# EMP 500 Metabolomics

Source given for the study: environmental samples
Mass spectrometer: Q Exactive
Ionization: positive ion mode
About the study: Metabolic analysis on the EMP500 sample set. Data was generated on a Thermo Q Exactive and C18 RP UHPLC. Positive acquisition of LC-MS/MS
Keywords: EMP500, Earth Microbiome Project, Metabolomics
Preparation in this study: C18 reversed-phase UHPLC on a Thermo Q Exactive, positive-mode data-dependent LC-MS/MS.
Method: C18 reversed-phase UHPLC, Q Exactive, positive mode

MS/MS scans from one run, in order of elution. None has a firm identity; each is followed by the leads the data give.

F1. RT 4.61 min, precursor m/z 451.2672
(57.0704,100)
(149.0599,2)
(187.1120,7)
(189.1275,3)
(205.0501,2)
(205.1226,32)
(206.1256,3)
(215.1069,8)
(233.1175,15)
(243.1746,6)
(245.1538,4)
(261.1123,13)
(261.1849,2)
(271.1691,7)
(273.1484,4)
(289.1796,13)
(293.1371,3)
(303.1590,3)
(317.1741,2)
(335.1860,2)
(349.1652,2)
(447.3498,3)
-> Fragment formulas: 289.1796 C18H25O3+, 233.1175 C14H17O3+, 205.1226 C13H17O2+, 57.0704 C4H9+. Best ion formula, uncertain: C25H39O7+. Confidence 0.57.

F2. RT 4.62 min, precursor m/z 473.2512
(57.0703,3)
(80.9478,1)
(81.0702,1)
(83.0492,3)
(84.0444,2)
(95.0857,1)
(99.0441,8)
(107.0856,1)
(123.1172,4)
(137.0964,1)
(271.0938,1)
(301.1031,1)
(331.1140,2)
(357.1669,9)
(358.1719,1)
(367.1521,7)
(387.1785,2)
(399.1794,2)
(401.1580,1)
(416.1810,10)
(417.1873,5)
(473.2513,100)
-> Peaks explained: 417.1873 C21H30NaO7+, 357.1669 C19H26NaO5+, 123.1172 C9H15+, 99.0441 C5H7O2+, 83.0492 C5H7O+, 57.0703 C4H9+. Best ion formula, uncertain: C25H38NaO7+. Confidence 0.56.

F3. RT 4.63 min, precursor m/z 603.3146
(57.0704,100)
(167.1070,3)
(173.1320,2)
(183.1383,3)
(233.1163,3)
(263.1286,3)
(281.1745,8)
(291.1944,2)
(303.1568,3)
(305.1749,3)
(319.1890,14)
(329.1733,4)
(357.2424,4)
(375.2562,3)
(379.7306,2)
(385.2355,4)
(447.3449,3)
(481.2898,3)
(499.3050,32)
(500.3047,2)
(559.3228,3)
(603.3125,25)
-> Main product ions: 385.2355 C22H34NaO4+, 319.1890 C17H28NaO4+, 281.1745 C16H25O4+, 57.0704 C4H9+. Likely formula C31H48O10 ([M+Na]+, ion C31H48NaO10+). Confidence 0.78.

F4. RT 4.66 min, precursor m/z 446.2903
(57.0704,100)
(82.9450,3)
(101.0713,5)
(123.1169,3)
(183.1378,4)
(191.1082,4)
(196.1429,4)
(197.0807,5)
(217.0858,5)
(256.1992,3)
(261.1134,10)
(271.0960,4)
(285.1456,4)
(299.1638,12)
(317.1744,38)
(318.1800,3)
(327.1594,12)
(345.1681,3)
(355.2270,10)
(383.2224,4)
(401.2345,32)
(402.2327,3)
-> Neutral losses: C2H7N to 401.2345, C3H9NO2 to 355.2270. Fragments: 401.2345 C24H33O5+, 355.2270 C23H31O3+, 317.1744 C19H25O4+, 299.1638 C19H23O3+, 261.1134 C15H17O4+, 57.0704 C4H9+. Best ion formula, uncertain: C26H40NO5+. Confidence 0.77.

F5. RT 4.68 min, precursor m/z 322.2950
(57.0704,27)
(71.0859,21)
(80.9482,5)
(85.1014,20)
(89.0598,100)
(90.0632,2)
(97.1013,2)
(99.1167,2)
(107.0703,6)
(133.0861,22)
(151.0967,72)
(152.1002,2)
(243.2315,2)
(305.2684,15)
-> Neutral losses: NH3 to 305.2684. Peaks explained: 305.2684 C17H37O4+, 151.0967 C6H15O4+, 107.0703 C4H11O3+, 85.1014 C6H13+, 71.0859 C5H11+, 57.0704 C4H9+. [M+NH4]+ of C17H36O4; probably 2-[2-(2-undecoxyethoxy)ethoxy]ethanol, CCCCCCCCCCCOCCOCCOCCO or a near isomer. Confidence 0.72.
Chance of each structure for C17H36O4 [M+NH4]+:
  2-[2-(2-undecoxyethoxy)ethoxy]ethanol, CCCCCCCCCCCOCCOCCOCCO (72%)
  something else (28%)

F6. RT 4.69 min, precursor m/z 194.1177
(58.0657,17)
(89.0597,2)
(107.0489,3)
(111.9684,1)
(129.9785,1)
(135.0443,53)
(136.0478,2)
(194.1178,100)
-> Neutral losses: C3H9N to 135.0443. Likely formula C11H16NO2 ([M]+, ion C11H16NO2+). Confidence 0.88.
Chance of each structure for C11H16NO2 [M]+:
  (4-carboxyphenyl)methyl-trimethylazanium, C[N+](C)(C)Cc1ccc(C(=O)O)cc1 (57%)
  (3-carboxyphenyl)methyl-trimethylazanium, C[N+](C)(C)Cc1cccc(C(=O)O)c1 (6%)
  something else (37%)

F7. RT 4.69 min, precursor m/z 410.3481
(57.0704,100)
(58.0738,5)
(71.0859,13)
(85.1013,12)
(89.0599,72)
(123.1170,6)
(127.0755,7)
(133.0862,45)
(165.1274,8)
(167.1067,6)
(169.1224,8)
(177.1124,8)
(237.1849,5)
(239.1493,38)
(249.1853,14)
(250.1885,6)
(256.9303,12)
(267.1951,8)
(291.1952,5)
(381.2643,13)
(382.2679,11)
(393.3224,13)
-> Neutral losses: NH3 to 393.3224. Fragments: 239.1493 C10H23O6+, 71.0859 C5H11+, 57.0704 C4H9+. Tentatively 2-[2-[2-[2-(2-undecoxyethoxy)ethoxy]ethoxy]ethoxy]ethanol, CCCCCCCCCCCOCCOCCOCCOCCOCCO or a related isomer (C21H44O6, [M+NH4]+). Confidence 0.53.
Chance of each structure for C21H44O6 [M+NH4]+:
  2-[2-[2-[2-(2-undecoxyethoxy)ethoxy]ethoxy]ethoxy]ethanol, CCCCCCCCCCCOCCOCCOCCOCCOCCO (53%)
  CC(C)CCCCCCCCOCCOCCOCCOCCOCCO (6%)
  CCCCCCCC(C)CCOCCOCCOCCOCCOCCO (5%)
  CCC(C)CCCCCCCOCCOCCOCCOCCOCCO (5%)
  something else (31%)

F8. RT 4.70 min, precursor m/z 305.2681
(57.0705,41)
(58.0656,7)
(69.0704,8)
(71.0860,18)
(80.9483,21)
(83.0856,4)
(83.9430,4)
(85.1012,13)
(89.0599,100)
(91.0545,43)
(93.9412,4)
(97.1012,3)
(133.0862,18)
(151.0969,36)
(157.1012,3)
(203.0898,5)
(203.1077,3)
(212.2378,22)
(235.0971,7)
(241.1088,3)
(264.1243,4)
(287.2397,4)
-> Fragment formulas: 91.0545 C7H7+, 57.0705 C4H9+. Tentatively 2-[2-(2-undecoxyethoxy)ethoxy]ethanol, CCCCCCCCCCCOCCOCCOCCO or a related isomer (C17H36O4, [M+H]+). Confidence 0.63.
Chance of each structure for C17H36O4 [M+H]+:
  2-[2-(2-undecoxyethoxy)ethoxy]ethanol, CCCCCCCCCCCOCCOCCOCCO (63%)
  something else (37%)

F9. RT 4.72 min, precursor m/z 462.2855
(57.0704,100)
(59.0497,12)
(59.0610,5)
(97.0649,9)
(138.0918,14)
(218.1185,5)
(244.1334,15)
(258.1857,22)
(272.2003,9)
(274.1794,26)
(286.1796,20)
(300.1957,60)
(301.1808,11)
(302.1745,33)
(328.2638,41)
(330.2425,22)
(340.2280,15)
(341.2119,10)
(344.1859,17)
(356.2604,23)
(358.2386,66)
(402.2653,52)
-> Neutral losses: C2H4O2 to 402.2653, C5H8O4 to 330.2425. Main product ions: 402.2653 C24H36NO4+, 358.2386 C22H32NO3+, 300.1957 C19H26NO2+, 57.0704 C4H9+. Best ion formula, uncertain: C26H40NO6+. Confidence 0.84.

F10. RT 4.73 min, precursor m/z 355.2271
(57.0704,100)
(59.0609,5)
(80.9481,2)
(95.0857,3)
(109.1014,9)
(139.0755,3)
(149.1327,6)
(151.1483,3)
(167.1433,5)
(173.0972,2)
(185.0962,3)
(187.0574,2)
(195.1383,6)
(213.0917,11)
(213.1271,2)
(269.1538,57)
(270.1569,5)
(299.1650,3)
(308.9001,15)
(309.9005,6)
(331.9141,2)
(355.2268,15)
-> Fragments: 269.1538 C18H21O2+, 57.0704 C4H9+. Likely formula C23H30O3 ([M+H]+, ion C23H31O3+). Confidence 0.86.

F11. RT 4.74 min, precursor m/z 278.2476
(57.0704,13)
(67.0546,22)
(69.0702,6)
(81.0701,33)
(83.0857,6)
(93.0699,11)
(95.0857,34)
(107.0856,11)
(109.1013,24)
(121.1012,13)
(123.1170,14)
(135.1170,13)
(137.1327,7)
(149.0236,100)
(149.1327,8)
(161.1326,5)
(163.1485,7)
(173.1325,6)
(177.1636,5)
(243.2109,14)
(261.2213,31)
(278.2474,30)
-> Neutral losses: NH3 to 261.2213, H2O + NH3 to 243.2109. Peaks explained: 261.2213 C18H29O+, 95.0857 C7H11+, 81.0701 C6H9+. Best ion formula, uncertain: C18H32NO+. Confidence 0.88.

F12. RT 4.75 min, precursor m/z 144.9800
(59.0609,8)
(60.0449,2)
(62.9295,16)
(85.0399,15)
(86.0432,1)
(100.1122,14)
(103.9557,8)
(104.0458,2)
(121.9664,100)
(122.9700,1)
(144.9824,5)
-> Unknown.

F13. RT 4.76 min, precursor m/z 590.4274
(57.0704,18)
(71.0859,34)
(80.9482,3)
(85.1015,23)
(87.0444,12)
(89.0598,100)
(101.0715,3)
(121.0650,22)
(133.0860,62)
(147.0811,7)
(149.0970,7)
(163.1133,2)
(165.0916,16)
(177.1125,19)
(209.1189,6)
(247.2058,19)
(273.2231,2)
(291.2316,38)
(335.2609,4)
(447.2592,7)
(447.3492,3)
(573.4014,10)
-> Assigned ions: 291.2316 C19H31O2+, 247.2058 C17H27O+, 121.0650 C8H9O+, 85.1015 C6H13+, 71.0859 C5H11+, 57.0704 C4H9+. Tentatively CCCCCCCCCc1ccc(OCCOCCOCCOCCOCCOCCOCCOCCO)cc1 or a related isomer (C31H56O9, [M+NH4]+). Confidence 0.52.
Chance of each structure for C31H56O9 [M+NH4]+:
  CCCCCCCCCc1ccc(OCCOCCOCCOCCOCCOCCOCCOCCO)cc1 (30%)
  CCCCCCC(C)(C)c1ccc(OCCOCCOCCOCCOCCOCCOCCOCCO)cc1 (20%)
  something else (50%)

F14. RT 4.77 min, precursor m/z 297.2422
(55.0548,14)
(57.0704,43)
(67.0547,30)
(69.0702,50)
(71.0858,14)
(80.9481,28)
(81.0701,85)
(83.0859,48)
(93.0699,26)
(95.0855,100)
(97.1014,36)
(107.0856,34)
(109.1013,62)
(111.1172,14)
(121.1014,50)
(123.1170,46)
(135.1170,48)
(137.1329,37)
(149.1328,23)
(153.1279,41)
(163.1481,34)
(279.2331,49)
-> Neutral losses: H2O to 279.2331. Main product ions: 279.2331 C18H31O2+, 121.1014 C9H13+, 109.1013 C8H13+, 95.0855 C7H11+, 81.0701 C6H9+, 69.0702 C5H9+. Likely the lipid FA 18:2;O (C18H32O3, [M+H]+). Confidence 0.86.

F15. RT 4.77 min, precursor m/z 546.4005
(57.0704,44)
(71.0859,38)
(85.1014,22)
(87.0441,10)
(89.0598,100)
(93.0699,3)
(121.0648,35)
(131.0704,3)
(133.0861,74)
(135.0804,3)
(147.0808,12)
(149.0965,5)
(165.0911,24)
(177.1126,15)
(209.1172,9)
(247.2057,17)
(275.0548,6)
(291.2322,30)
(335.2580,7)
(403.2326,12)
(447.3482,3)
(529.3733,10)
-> Neutral losses: NH3 to 529.3733. Main product ions: 121.0648 C8H9O+, 71.0859 C5H11+, 57.0704 C4H9+. [M+NH4]+ of C29H52O8; best candidate, uncertain: CCCCCCCCCc1ccc(OCCOCCOCCOCCOCCOCCOCCO)cc1. Confidence 0.55.
Chance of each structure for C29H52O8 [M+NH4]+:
  CCCCCCCCCc1ccc(OCCOCCOCCOCCOCCOCCOCCO)cc1 (55%)
  CCCCCCC(C)(C)c1ccc(OCCOCCOCCOCCOCCOCCOCCO)cc1 (9%)
  CCC(C)CCC(CC)c1ccc(OCCOCCOCCOCCOCCOCCOCCO)cc1 (4%)
  something else (32%)

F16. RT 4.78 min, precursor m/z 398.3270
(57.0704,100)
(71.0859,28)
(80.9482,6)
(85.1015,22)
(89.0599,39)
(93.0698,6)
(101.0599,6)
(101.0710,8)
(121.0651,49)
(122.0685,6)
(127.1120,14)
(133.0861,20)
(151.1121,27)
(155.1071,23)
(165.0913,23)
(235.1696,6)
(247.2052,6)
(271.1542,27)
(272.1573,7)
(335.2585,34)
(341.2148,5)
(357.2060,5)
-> Assigned ions: 335.2585 C21H35O3+, 121.0651 C8H9O+, 71.0859 C5H11+, 57.0704 C4H9+. Likely formula C23H40O4 ([M+NH4]+, ion C23H44NO4+). Confidence 0.80.
Chance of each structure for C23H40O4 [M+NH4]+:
  2-[2-[2-(4-undecylphenoxy)ethoxy]ethoxy]ethanol, CCCCCCCCCCCc1ccc(OCCOCCOCCO)cc1 (12%)
  CCCCCCCCCCCOCCOCCOCCOc1ccccc1 (in silico) (7%)
  something else (81%)

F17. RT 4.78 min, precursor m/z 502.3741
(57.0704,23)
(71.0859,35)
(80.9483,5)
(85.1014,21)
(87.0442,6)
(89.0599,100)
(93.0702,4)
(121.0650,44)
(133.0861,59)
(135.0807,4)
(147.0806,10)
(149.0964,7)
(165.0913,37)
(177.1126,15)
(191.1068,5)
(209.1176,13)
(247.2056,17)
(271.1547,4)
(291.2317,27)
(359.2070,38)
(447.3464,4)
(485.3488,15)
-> Neutral losses: NH3 to 485.3488. Tentatively CCCCCCCCCc1ccc(OCCOCCOCCOCCOCCOCCO)cc1 or a related isomer (C27H48O7, [M+NH4]+). Confidence 0.51.
Chance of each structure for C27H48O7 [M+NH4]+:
  CCCCCCC(C)(C)c1ccc(OCCOCCOCCOCCOCCOCCO)cc1 (21%)
  CCCCCCCCCc1ccc(OCCOCCOCCOCCOCCOCCO)cc1 (14%)
  something else (65%)

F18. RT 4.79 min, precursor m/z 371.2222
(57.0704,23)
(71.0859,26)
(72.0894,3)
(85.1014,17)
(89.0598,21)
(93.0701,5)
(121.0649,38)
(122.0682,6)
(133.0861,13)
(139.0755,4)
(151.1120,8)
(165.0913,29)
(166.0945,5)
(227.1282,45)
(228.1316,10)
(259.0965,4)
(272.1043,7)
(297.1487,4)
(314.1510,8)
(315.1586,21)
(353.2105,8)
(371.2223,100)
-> Main product ions: 227.1282 C12H19O4+, 121.0649 C8H9O+. Best ion formula, uncertain: C23H31O4+. Confidence 0.51.

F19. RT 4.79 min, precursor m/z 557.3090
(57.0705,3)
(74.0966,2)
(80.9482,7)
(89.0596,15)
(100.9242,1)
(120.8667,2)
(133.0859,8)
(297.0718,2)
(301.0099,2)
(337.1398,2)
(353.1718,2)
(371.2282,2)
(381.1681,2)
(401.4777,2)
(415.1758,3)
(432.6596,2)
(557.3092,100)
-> Fragments with one fitting formula: 89.0596 C4H9O2+, 74.0966 C4H12N+, 57.0705 C4H9+.

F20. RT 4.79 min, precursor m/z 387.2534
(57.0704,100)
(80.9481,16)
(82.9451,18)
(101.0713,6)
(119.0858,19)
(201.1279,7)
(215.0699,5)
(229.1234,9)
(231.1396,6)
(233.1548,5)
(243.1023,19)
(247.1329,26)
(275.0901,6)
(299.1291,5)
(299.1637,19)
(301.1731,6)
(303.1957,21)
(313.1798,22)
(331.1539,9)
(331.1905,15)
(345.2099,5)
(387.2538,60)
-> Neutral losses: C4H8 to 331.1905. Likely formula C24H34O4 ([M+H]+, ion C24H35O4+). A better scan would help confirm this. Confidence 0.72.

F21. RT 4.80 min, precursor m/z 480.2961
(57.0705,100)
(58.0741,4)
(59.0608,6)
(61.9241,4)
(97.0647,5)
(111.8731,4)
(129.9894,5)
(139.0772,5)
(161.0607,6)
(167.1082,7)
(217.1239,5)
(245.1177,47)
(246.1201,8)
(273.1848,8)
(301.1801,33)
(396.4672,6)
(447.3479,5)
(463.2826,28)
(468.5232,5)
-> Best ion formula, uncertain: C26H42NO7+. A better scan would help confirm this. Confidence 0.79.

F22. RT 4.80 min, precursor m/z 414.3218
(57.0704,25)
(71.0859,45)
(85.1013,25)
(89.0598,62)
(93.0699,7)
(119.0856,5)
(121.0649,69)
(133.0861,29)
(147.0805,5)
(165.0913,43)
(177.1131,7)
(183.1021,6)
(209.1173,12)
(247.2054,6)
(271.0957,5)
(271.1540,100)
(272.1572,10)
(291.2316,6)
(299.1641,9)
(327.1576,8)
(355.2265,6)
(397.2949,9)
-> Assigned ions: 271.1540 C14H23O5+, 165.0913 C10H13O2+, 121.0649 C8H9O+, 71.0859 C5H11+. Likely formula C23H40O5 ([M+NH4]+, ion C23H44NO5+). Confidence 0.97.
Chance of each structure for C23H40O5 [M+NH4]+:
  CCCCCCC(C)(C)c1ccc(OCCOCCOCCOCCO)cc1 (30%)
  something else (70%)
